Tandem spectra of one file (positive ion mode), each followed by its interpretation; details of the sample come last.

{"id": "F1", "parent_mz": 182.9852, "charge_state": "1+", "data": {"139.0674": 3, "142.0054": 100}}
Reads as inorganic or metal-containing ion. A better scan would help confirm this. Observed at 265 s. Energy setting: 35.

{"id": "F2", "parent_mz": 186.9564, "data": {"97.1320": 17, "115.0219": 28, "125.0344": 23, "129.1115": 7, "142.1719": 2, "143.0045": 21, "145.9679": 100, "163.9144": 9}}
Reads as inorganic or metal-containing ion. A better scan would help confirm this. Observed at 262 s. Energy setting: 35.

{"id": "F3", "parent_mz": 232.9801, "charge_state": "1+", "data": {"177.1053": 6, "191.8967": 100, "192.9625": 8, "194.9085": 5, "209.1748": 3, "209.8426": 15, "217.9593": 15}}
Reads as inorganic or metal-containing ion. Observed at 261 s. Energy setting: 35.

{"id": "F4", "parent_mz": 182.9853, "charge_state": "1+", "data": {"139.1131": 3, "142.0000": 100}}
Reads as inorganic or metal-containing ion. A better scan would help confirm this. Observed at 262 s. Energy setting: 35.

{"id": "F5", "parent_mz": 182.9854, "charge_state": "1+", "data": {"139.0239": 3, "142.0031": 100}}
Reads as inorganic or metal-containing ion. A better scan would help confirm this. Observed at 260 s. Energy setting: 35.

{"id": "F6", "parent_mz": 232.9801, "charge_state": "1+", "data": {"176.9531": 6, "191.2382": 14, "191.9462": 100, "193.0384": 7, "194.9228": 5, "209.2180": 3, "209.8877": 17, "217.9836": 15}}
Reads as inorganic or metal-containing ion. A better scan would help confirm this. Observed at 264 s. Energy setting: 35.

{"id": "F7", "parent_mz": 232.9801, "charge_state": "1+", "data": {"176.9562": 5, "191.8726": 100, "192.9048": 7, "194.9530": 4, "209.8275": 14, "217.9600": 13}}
Reads as inorganic or metal-containing ion. Observed at 271 s. Energy setting: 35.

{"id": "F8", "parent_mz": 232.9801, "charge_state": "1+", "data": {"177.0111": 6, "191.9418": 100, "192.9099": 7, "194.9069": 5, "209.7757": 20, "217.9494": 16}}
Reads as inorganic or metal-containing ion. A better scan would help confirm this. Observed at 266 s. Energy setting: 35.

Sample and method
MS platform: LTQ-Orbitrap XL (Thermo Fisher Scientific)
Sample metadata: a blank or control run
Dataset: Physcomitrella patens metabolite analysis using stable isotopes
